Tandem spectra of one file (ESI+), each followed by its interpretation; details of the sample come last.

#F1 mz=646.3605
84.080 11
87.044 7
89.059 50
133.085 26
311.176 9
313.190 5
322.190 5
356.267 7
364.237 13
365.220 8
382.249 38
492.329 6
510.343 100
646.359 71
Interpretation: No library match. No confident formula. By mass alone: 89.059 C4H9O2+, 87.044 C4H7O2+, 84.080 C5H10N+. Possible markers: 89.059 (polyethylene glycol unit). RT = 596 s

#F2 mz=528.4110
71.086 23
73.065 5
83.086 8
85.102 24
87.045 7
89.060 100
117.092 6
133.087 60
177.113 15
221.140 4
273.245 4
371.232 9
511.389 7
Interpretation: [M+NH4]+ of C26H54O9; probably CCCCCCCCCCOCCOCCOCCOCCOCCOCCOCCOCCO or a near isomer. Likely class: Organooxygen compounds. RT = 597 s.
Possible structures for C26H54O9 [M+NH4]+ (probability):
- CCCCCCCCCCOCCOCCOCCOCCOCCOCCOCCOCCO (71%)
- something else (29%)
Assigned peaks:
- m/z 133.087 C6H13O3+
- m/z 117.092 C6H13O2+
- m/z 89.060 C4H9O2+
- m/z 87.045 C4H7O2+
- m/z 85.102 C6H13+
- m/z 83.086 C6H11+
- m/z 73.065 C4H9O+
- m/z 71.086 C5H11+

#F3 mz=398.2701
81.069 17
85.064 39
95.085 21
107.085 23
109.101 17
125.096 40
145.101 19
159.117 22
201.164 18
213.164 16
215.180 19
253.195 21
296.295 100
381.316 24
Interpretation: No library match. No confident formula. By mass alone: 159.117 C12H15+, 145.101 C11H13+, 109.101 C8H13+, 107.085 C8H11+, 95.085 C7H11+, 81.069 C6H9+. RT = 598 s

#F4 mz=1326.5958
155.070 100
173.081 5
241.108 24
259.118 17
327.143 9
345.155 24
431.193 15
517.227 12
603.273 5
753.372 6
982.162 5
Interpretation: Ion C60H96NO31+, likely [M+NH4]+ of C60H92O31; structure open. This ion alone may not settle the call. RT = 598 s.
Assigned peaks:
- m/z 517.227 C24H37O12+
- m/z 431.193 C20H31O10+
- m/z 345.155 C16H25O8+
- m/z 327.143 C16H23O7+
- m/z 259.118 C12H19O6+
- m/z 241.108 C12H17O5+
- m/z 173.081 C8H13O4+
- m/z 155.070 C8H11O3+

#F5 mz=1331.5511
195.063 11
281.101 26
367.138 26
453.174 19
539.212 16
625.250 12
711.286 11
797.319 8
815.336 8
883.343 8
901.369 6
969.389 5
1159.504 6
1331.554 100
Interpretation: Ion C60H92NaO31+, likely [M+Na]+ of C60H92O31; structure open. RT = 598 s

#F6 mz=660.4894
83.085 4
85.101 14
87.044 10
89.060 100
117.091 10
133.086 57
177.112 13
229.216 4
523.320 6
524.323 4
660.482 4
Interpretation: Tentatively CCCCCCCCCCOCCOCCOCCOCCOCCOCCOCCOCCOCCOCCOCCO or a related isomer (C32H66O12, [M+NH4]+). Likely class: Organooxygen compounds. RT = 598 s.
Possible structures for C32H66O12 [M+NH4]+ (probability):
- CCCCCCCCCCOCCOCCOCCOCCOCCOCCOCCOCCOCCOCCOCCO (58%)
- something else (42%)
Assigned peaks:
- m/z 660.482 C32H70NO12+ precursor
- m/z 229.216 C14H29O2+
- m/z 177.112 C8H17O4+
- m/z 133.086 C6H13O3+
- m/z 117.091 C6H13O2+
- m/z 89.060 C4H9O2+
- m/z 87.044 C4H7O2+
- m/z 85.101 C6H13+
- m/z 83.085 C6H11+

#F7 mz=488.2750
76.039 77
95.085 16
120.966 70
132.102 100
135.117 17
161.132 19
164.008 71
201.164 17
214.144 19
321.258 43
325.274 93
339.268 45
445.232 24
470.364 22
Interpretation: Ion C22H44NNaO7P+, likely [M+Na]+ of C22H44NO7P; structure open. Likely class: Glycerophospholipids. A better scan would help confirm this. RT = 599 s.
Assigned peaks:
- m/z 445.232 C20H39NaO7P+ loss of C2H5N
- m/z 325.274 C20H37O3+
- m/z 214.144 C11H20NO3+
- m/z 201.164 C15H21+
- m/z 164.008 C2H8NNaO4P+
- m/z 161.132 C12H17+
- m/z 135.117 C10H15+
- m/z 132.102 C6H14NO2+
- m/z 95.085 C7H11+
- m/z 76.039 C2H6NO2+

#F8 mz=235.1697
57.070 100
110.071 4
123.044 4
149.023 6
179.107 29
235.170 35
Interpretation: Tentatively 3,5-Ditert-butyl-4-hydroxybenzaldehyde, CC(C)(C)c1cc(C=O)cc(C(C)(C)C)c1O (C15H22O2, [M+H]+). RT = 599 s.
Possible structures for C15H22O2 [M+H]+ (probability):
- 3,5-Ditert-butyl-4-hydroxybenzaldehyde, CC(C)(C)c1cc(C=O)cc(C(C)(C)C)c1O (54%)
- 3,5-Di-tert-butylsalicylaldehyde, CC(C)(C)c1cc(C=O)c(O)c(C(C)(C)C)c1 (6%)
- something else (40%)
Assigned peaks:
- m/z 235.170 C15H23O2+ precursor
- m/z 179.107 C11H15O2+ loss of C4H8
- m/z 123.044 C7H7O2+
- m/z 57.070 C4H9+

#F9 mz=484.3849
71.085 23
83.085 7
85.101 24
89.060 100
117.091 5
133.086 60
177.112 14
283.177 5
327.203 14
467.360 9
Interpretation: Tentatively CCCCCCCCCCOCCOCCOCCOCCOCCOCCOCCO or a related isomer (C24H50O8, [M+NH4]+). Likely class: Organooxygen compounds. RT = 599 s.
Possible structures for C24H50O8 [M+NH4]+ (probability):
- CCCCCCCCCCOCCOCCOCCOCCOCCOCCOCCO (67%)
- something else (33%)
Assigned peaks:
- m/z 467.360 C24H51O8+ loss of NH3
- m/z 327.203 C14H31O8+
- m/z 177.112 C8H17O4+
- m/z 133.086 C6H13O3+
- m/z 117.091 C6H13O2+
- m/z 89.060 C4H9O2+
- m/z 85.101 C6H13+
- m/z 83.085 C6H11+
- m/z 71.085 C5H11+

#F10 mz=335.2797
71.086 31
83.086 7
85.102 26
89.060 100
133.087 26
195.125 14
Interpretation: Tentatively 2-[2-[2-(2-decoxyethoxy)ethoxy]ethoxy]ethanol, CCCCCCCCCCOCCOCCOCCOCCO or a related isomer (C18H38O5, [M+H]+). Likely class: Organooxygen compounds. RT = 600 s.
Possible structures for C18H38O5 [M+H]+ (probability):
- 2-[2-[2-(2-decoxyethoxy)ethoxy]ethoxy]ethanol, CCCCCCCCCCOCCOCCOCCOCCO (68%)
- something else (32%)
Assigned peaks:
- m/z 85.102 C6H13+
- m/z 83.086 C6H11+
- m/z 71.086 C5H11+

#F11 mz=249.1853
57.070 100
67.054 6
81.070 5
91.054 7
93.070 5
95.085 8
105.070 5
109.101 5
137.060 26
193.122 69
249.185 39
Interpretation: Likely 3',5'-Bis(tert-butyl)-4'-hydroxyacetophenone, CC(=O)c1cc(C(C)(C)C)c(O)c(C(C)(C)C)c1 (C16H24O2, [M+H]+). RT = 600 s.
Possible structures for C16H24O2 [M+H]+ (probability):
- 3',5'-Bis(tert-butyl)-4'-hydroxyacetophenone, CC(=O)c1cc(C(C)(C)C)c(O)c(C(C)(C)C)c1 (73%)
- 1-(3,5-ditert-butyl-2-hydroxyphenyl)ethanone, CC(=O)c1cc(C(C)(C)C)cc(C(C)(C)C)c1O (3%)
- 7-tert-butyl-2,2,8-trimethyl-3,4-dihydrochromen-6-ol, Cc1c2c(cc(O)c1C(C)(C)C)CCC(C)(C)O2 (3%)
- something else (21%)
Assigned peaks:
- m/z 249.185 C16H25O2+ precursor
- m/z 193.122 C12H17O2+ from *c1cc(C(C)=O)cc(C(C)(C)C)c1O
- m/z 137.060 C8H9O2+
- m/z 109.101 C8H13+
- m/z 105.070 C8H9+
- m/z 95.085 C7H11+
- m/z 93.070 C7H9+
- m/z 91.054 C7H7+
- m/z 81.070 C6H9+
- m/z 67.054 C5H7+
- m/z 57.070 C4H9+ from *C(C)(C)C

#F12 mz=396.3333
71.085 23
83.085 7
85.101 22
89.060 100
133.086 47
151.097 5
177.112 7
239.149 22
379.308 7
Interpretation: Tentatively 2-[2-[2-[2-(2-decoxyethoxy)ethoxy]ethoxy]ethoxy]ethanol, CCCCCCCCCCOCCOCCOCCOCCOCCO or a related isomer (C20H42O6, [M+NH4]+). Likely class: Organooxygen compounds. RT = 600 s.
Possible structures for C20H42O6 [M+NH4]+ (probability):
- 2-[2-[2-[2-(2-decoxyethoxy)ethoxy]ethoxy]ethoxy]ethanol, CCCCCCCCCCOCCOCCOCCOCCOCCO (52%)
- CCCCC(C)CCCCOCCOCCOCCOCCOCCO (6%)
- CCCCCCC(C)CCOCCOCCOCCOCCOCCO (5%)
- CC(C)CCCCCCCOCCOCCOCCOCCOCCO (4%)
- CCCCCC(C)CCCOCCOCCOCCOCCOCCO (4%)
- something else (29%)
Assigned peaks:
- m/z 239.149 C10H23O6+
- m/z 177.112 C8H17O4+
- m/z 151.097 C6H15O4+
- m/z 133.086 C6H13O3+
- m/z 89.060 C4H9O2+
- m/z 85.101 C6H13+
- m/z 83.085 C6H11+
- m/z 71.085 C5H11+

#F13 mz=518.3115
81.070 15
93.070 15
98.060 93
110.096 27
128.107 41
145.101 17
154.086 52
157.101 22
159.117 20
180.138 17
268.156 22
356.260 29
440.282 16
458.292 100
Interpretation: Ion C29H44NO7+, likely [M+H]+ of C29H43NO7; structure open. RT = 600 s.
Assigned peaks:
- m/z 180.138 C11H18NO+
- m/z 159.117 C12H15+
- m/z 157.101 C12H13+
- m/z 154.086 C8H12NO2+
- m/z 145.101 C11H13+
- m/z 128.107 C7H14NO+
- m/z 110.096 C7H12N+
- m/z 98.060 C5H8NO+
- m/z 93.070 C7H9+
- m/z 81.070 C6H9+

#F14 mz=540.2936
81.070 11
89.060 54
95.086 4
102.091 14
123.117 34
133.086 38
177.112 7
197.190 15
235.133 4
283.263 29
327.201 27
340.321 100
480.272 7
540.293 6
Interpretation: Ion C29H43NNaO7+, likely [M+Na]+ of C29H43NO7; structure open. This ion alone may not settle the call. RT = 600 s.
Assigned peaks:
- m/z 540.293 C29H43NNaO7+ precursor
- m/z 480.272 C27H39NNaO5+ loss of C2H4O2
- m/z 283.263 C18H35O2+
- m/z 235.133 C14H19O3+
- m/z 197.190 C13H25O+
- m/z 123.117 C9H15+
- m/z 102.091 C5H12NO+
- m/z 95.086 C7H11+
- m/z 81.070 C6H9+

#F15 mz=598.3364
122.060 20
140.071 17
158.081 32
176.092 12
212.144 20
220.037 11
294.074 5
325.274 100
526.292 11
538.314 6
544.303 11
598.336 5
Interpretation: Ion formula probably C32H49NNaO8+. This ion alone may not settle the call. RT = 600 s.
Assigned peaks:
- m/z 598.336 C32H49NNaO8+ precursor
- m/z 538.314 C30H45NNaO6+ loss of C2H4O2
- m/z 325.274 C20H37O3+
- m/z 294.074 C15H13NNaO4+
- m/z 220.037 C12H7NNaO2+
- m/z 212.144 C15H18N+
- m/z 176.092 C7H14NO4+
- m/z 158.081 C7H12NO3+
- m/z 140.071 C7H10NO2+
- m/z 122.060 C7H8NO+

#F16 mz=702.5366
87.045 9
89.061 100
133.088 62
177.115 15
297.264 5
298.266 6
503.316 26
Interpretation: Ion formula probably C35H76NO12+. RT = 602 s

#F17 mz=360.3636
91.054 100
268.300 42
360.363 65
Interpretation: Tentatively Cetalkonium, CCCCCCCCCCCCCCCC[N+](C)(C)Cc1ccccc1 or a related isomer (C25H46N, [M]+). Likely class: Benzene and substituted derivatives. RT = 603 s.
Possible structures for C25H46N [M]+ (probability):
- Cetalkonium, CCCCCCCCCCCCCCCC[N+](C)(C)Cc1ccccc1 (66%)
- benzyl(trihexyl)azanium, CCCCCC[N+](CCCCCC)(CCCCCC)Cc1ccccc1 (4%)
- something else (30%)
Assigned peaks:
- m/z 360.363 C25H46N+ precursor
- m/z 268.300 C18H38N+ loss of C7H8
- m/z 91.054 C7H7+

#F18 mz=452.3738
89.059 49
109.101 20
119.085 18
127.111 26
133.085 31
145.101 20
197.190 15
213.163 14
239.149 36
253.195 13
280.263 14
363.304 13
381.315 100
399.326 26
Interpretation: Ion C27H50NO4+, likely [M+NH4]+ of C27H46O4; structure open. Likely class: Steroids and steroid derivatives. RT = 604 s.
Assigned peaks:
- m/z 399.326 C27H43O2+ loss of 2 H2O + NH3
- m/z 381.315 C27H41O+ loss of H9NO3
- m/z 363.304 C27H39+ loss of H11NO4
- m/z 280.263 C18H34NO+
- m/z 213.163 C16H21+
- m/z 197.190 C13H25O+
- m/z 145.101 C11H13+
- m/z 127.111 C8H15O+
- m/z 119.085 C9H11+
- m/z 109.101 C8H13+

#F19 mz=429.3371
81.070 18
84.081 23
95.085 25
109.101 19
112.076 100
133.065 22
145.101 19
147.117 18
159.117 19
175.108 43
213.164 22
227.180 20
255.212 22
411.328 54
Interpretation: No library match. No confident formula. By mass alone: 159.117 C12H15+, 147.117 C11H15+, 145.101 C11H13+, 112.076 C6H10NO+, 109.101 C8H13+, 95.085 C7H11+, 84.081 C5H10N+, 81.070 C6H9+. Possible markers: 84.081 (lysine or pipecolate immonium). RT = 606 s

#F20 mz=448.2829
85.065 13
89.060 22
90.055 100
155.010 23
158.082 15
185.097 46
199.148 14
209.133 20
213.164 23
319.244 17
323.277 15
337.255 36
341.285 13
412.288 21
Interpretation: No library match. No confident formula. By mass alone: 158.082 C7H12NO3+, 90.055 C3H8NO2+, 89.060 C4H9O2+, 85.065 C5H9O+. Possible markers: 89.060 (polyethylene glycol unit). RT = 607 s

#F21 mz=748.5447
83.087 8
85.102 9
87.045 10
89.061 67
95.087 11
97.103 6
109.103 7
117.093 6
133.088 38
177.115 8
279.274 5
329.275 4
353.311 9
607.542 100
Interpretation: Ion formula probably C36H78NO14+. A better scan would help confirm this. RT = 608 s

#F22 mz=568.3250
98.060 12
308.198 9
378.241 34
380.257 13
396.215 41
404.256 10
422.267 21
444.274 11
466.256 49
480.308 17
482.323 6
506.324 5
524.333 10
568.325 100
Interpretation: Ion formula probably C31H47NNaO7+. RT = 609 s.
Assigned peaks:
- m/z 568.325 C31H47NNaO7+ precursor
- m/z 524.333 C30H47NNaO5+ loss of CO2
- m/z 506.324 C30H45NNaO4+ loss of CH2O3
- m/z 482.323 C28H45NNaO4+ loss of C3H2O3
- m/z 480.308 C28H43NNaO4+ loss of C3H4O3
- m/z 466.256 C26H37NNaO5+
- m/z 444.274 C26H38NO5+
- m/z 422.267 C25H37NNaO3+
- m/z 404.256 C25H35NNaO2+
- m/z 396.215 C22H31NNaO4+
- m/z 380.257 C23H35NNaO2+
- m/z 378.241 C23H33NNaO2+
- m/z 308.198 C19H27NNaO+
- m/z 98.060 C5H8NO+

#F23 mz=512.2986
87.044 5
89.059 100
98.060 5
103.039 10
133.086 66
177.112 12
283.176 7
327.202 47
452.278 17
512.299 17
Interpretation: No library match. Ranked ion formulas (unconfirmed): C23H47NO9P+ (92% of fragment height). Top candidate: [M+H]+ of C23H46NO9P. If C23H47NO9P+: peaks explained: 452.278 C21H43NO7P+, 177.112 C8H17O4+, 133.086 C6H13O3+, 103.039 C4H7O3+, 98.060 C5H8NO+, 89.059 C4H9O2+, 87.044 C4H7O2+. Mass differences fit C2H4O2 to 452.278. RT = 613 s

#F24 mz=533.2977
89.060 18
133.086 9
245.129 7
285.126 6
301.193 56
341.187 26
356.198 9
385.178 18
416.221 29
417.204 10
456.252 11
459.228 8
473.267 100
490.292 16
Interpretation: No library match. No confident formula. Mass differences fit HNCO to 490.292. By mass alone: 133.086 C6H13O3+, 89.060 C4H9O2+. Possible markers: 89.060 (polyethylene glycol unit). RT = 614 s

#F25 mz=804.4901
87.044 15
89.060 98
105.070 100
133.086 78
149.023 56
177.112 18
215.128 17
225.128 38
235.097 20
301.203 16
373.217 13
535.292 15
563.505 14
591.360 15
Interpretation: Ion formula probably C44H70NO12+. RT = 614 s.
Possible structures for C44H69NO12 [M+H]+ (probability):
- Antibiotic X-14667A, COC(C(C)C(=O)O)C(C)C1OC2(CCC(C)(C3CCC(C)(C4OC(C5OC(O)(COC(=O)NCCc6ccccc6)C(C)CC5C)CC4C)O3)O2)CC(O)C1C (19%)
- COC(C(C)C(=O)O)C(C)C1OC2(CCC(C)(C3CCC(C)(C4OC(C5OC(O)(COC(=O)NC(C)c6ccccc6)C(C)CC5C)CC4C)O3)O2)CC(O)C1C (9%)
- COC(C(C)C(=O)O)C(C)C1OC2(CCC(C)(C3CCC(C)(C4OC(C5OC(O)(COC(=O)NCc6ccc(C)cc6)C(C)CC5C)CC4C)O3)O2)CC(O)C1C (5%)
- something else (67%)
Assigned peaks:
- m/z 591.360 C29H53NO11+•
- m/z 535.292 C29H43O9+
- m/z 373.217 C26H29O2+
- m/z 301.203 C19H27NO2+•
- m/z 235.097 C13H15O4+
- m/z 225.128 C16H17O+
- m/z 215.128 C11H19O4+
- m/z 149.023 C8H5O3+
- m/z 105.070 C8H9+
- m/z 87.044 C4H7O2+

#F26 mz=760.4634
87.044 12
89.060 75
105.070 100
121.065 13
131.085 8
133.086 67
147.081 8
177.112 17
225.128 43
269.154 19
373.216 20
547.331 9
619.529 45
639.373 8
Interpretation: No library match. No confident formula. By mass alone: 133.086 C6H13O3+, 131.085 C10H11+, 121.065 C8H9O+, 105.070 C8H9+, 89.060 C4H9O2+, 87.044 C4H7O2+. Possible markers: 133.086 (polyethylene glycol unit), 89.060 (polyethylene glycol unit). RT = 614 s

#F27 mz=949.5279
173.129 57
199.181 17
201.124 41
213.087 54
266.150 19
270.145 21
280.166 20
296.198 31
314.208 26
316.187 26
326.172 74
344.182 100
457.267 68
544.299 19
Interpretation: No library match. No confident formula. By mass alone: 173.129 C8H17N2O2+. RT = 615 s

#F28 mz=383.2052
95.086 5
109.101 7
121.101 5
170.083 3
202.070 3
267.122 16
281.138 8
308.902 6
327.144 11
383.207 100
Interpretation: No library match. Ranked ion formulas (unconfirmed): C14H32N4O6P+ (82% of fragment height). By mass alone: 121.101 C9H13+, 109.101 C8H13+, 95.086 C7H11+. RT = 619 s

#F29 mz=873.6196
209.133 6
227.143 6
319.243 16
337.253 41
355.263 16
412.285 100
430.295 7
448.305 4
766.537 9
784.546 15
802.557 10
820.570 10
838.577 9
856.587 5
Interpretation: Tentatively CC(CCC(=O)OC1CCC2(C)C(C1)CC(O)C1C2CC(O)C2(C)C(C(C)CCC(=O)NCC(=O)O)CCC12)C1CCC2C3C(O)CC4CC(O)CCC4(C)C3CC(O)C12C or a related isomer (C50H81NO10, [M+NH4]+). Likely class: Steroids and steroid derivatives. RT = 621 s.
Possible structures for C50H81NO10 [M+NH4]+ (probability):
- CC(CCC(=O)OC1CCC2(C)C(C1)CC(O)C1C2CC(O)C2(C)C(C(C)CCC(=O)NCC(=O)O)CCC12)C1CCC2C3C(O)CC4CC(O)CCC4(C)C3CC(O)C12C (29%)
- CC(CCC(=O)NCC(=O)OC1CCC2(C)C(C1)CC(O)C1C2CC(O)C2(C)C(C(C)CCC(=O)O)CCC12)C1CCC2C3C(O)CC4CC(O)CCC4(C)C3CC(O)C12C (23%)
- something else (48%)
Assigned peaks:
- m/z 820.570 C50H78NO8+ loss of 2 H2O + NH3
- m/z 784.546 C47H76O9+•
- m/z 448.305 C26H42NO5+
- m/z 430.295 C26H40NO4+
- m/z 412.285 C26H38NO3+
- m/z 355.263 C24H35O2+
- m/z 337.253 C24H33O+
- m/z 319.243 C24H31+
- m/z 227.143 C16H19O+
- m/z 209.133 C16H17+

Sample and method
Organism or sample type: Burkholderia
MS platform: Orbitrap ID-X
Preparation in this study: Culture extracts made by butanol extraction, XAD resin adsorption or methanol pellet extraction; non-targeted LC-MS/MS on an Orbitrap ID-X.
Medium: 2S4G
Method: Orbitrap ID-X LC-MS/MS
Extract: butanol
Dataset: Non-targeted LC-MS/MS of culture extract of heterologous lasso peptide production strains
